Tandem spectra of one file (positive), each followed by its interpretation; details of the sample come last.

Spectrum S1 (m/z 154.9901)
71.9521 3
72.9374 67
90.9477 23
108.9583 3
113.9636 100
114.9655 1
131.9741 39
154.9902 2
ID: Reads as inorganic or metal-containing ion. Confidence 0.80. tR 304 s.

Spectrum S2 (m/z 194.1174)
58.0656 21 C3H8N+
71.9521 3
93.0699 2
107.0488 3 C7H7O+ loss of C4H9NO
111.9681 7
133.1014 2
135.0440 65 C8H7O2+ loss of C3H9N
136.0474 2
148.9765 2
194.1174 100 precursor
ID: Tentatively (4-carboxyphenyl)methyl-trimethylazanium, C[N+](C)(C)Cc1ccc(C(=O)O)cc1 or a related isomer (C11H16NO2, [M]+). Confidence 0.52. tR 305 s.
Ranked candidates for C11H16NO2 [M]+: (4-carboxyphenyl)methyl-trimethylazanium, C[N+](C)(C)Cc1ccc(C(=O)O)cc1, p=49% | (3-carboxyphenyl)methyl-trimethylazanium, C[N+](C)(C)Cc1cccc(C(=O)O)c1, p=6% | other, p=45%

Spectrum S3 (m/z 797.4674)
95.0855 28 C7H11+
109.1014 26 C8H13+
141.0180 100 C6H5O4+
163.0600 28 C6H11O5+
175.1478 26 C13H19+
177.1637 16 C13H21+
203.1791 37 C15H23+
217.1946 30 C16H25+
423.3615 40 C30H47O+
441.3727 32 C30H49O2+
ID: Tentatively Soyasaponin III, CC1(C)CC(O)C2(C)CCC3(C)C(=CCC4C5(C)CCC(OC6OC(C(=O)O)C(O)C(O)C6OC6OC(CO)C(O)C(O)C6O)C(C)(CO)C5CCC43C)C2C1 or a related isomer (C42H68O14, [M+H]+). Confidence 0.52. tR 307 s.
Ranked candidates for C42H68O14 [M+H]+: Soyasaponin III, CC1(C)CC(O)C2(C)CCC3(C)C(=CCC4C5(C)CCC(OC6OC(C(=O)O)C(O)C(O)C6OC6OC(CO)C(O)C(O)C6O)C(C)(CO)C5CCC43C)C2C1, p=29% | other, p=71%

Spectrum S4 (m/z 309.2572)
81.0701 12 C6H9+
93.0697 9 C7H9+
95.0856 24 C7H11+
107.0858 9 C8H11+
109.1014 13 C8H13+
135.1169 10 C10H15+
199.1481 9 C15H19+
201.1643 8 C15H21+
277.2158 11
309.2576 100 precursor
ID: Tentative composition C23H33+. Confidence 0.71. tR 309 s.
Ranked candidates for C23H36O2 [M+H-2H2O]+: Cardanolide, CC12CCCCC1CCC1C2CCC2(C)C(C3COC(=O)C3)CCC12, p=6% | CC=C1CCC2C3CCC4CC(OC(C)=O)CCC4(C)C3CCC12C, p=4% | other, p=90%

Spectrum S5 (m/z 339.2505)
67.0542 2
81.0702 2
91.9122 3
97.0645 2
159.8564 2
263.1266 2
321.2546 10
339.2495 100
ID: Tentative composition C18H36NaO4+. tR 309 s.

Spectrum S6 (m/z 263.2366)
67.0545 31 C5H7+
81.0700 62 C6H9+
93.0697 19 C7H9+
95.0855 76 C7H11+
109.1012 40 C8H13+
121.1010 33 C9H13+
135.1168 25 C10H15+
163.1486 18 C12H19+
245.2261 36 C18H29+ loss of H2O
263.2367 100 precursor
ID: Composition C18H31O+; not identified further. Class: Fatty Acyls. Confidence 1.00. tR 310 s.

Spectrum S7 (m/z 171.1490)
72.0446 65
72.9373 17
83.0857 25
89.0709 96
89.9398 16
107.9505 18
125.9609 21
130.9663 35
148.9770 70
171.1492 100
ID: [M+H]+ of C9H18N2O; best candidate, uncertain: 3-Cyclohexyl-1,1-dimethylurea, CN(C)C(=O)NC1CCCCC1. tR 311 s.

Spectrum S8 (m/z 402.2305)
67.0545 22 C5H7+
81.0699 35 C6H9+
93.0698 21 C7H9+
95.0854 17 C7H11+
107.0855 18 C8H11+
121.1011 28 C9H13+
126.0218 62 C2H8NO3S+
135.1169 27 C10H15+
149.1323 16 C11H17+
277.2158 100 C18H29O2+
ID: Tentatively the lipid FA 18:3;O amide of taurine (C20H35NO5S, [M+H]+). Confidence 0.61. tR 312 s.

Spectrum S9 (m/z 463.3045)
109.1009 10 C8H13+
126.0219 24
131.0678 7
147.1169 9 C11H15+
159.1169 9 C12H15+
211.1477 7 C16H19+
253.1945 57 C19H25+
271.2051 100 C19H27O+
289.2152 47 C19H29O2+
337.2527 7 C24H33O+
ID: C27H43O6+; most likely C27H42O6 as [M+H]+. No structure assigned. Confidence 0.82. tR 313 s.

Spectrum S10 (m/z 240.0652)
67.0547 1
95.0855 1
105.0334 45 C7H5O+
162.0184 25
163.0219 1
208.8621 1
216.1273 2
225.1323 4
240.0653 100 precursor
ID: C14H10NO3+; most likely C14H9NO3 as [M+H]+. No structure assigned. Confidence 0.84. tR 313 s.
Ranked candidates for C14H9NO3 [M+H]+: 6-Benzoyl-2(3H)-benzoxazolone, O=C(c1ccccc1)c1ccc2nc(O)oc2c1, p=15% | other, p=85%

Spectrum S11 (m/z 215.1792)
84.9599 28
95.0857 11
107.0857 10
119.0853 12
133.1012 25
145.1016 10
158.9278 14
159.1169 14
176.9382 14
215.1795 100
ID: Composition C16H23+; not identified further. A better scan would help confirm this. tR 314 s.

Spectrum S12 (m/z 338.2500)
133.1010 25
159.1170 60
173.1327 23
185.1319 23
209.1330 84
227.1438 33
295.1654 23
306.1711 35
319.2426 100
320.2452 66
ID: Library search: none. No formula scored well. Low-mass fragments fit 173.1327 C13H17+, 159.1170 C12H15+, 133.1010 C10H13+. tR 316 s.

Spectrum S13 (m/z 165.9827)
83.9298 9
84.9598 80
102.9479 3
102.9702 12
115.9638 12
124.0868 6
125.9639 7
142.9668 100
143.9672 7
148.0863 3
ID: Reads as inorganic or metal-containing ion. Confidence 0.80. tR 317 s.

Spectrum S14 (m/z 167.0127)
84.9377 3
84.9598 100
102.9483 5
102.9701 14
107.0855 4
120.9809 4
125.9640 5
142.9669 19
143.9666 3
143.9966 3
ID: Reads as inorganic or metal-containing ion. Confidence 0.80. tR 318 s.

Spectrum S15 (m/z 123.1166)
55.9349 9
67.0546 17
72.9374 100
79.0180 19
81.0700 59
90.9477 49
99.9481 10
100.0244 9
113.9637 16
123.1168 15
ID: Composition C9H15+; not identified further. Some main peaks are unassigned, so the spectrum may be mixed. tR 321 s.

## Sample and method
Sample origin: Mus musculus
Acquired on: Q Exactive
Preparation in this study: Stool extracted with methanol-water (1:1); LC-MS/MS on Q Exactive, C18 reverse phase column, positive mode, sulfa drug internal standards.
Strain: C57BL/6N
Treatment: MV
Sleep: ad libitum
Method: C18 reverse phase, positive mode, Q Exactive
Latitude and longitude as deposited: 42.06 N, 87.67 W
Material: stool
Extract: methanol-water (1:1)
Time: pre sleep deprivation
Project: ONR Primary - Stool
Repository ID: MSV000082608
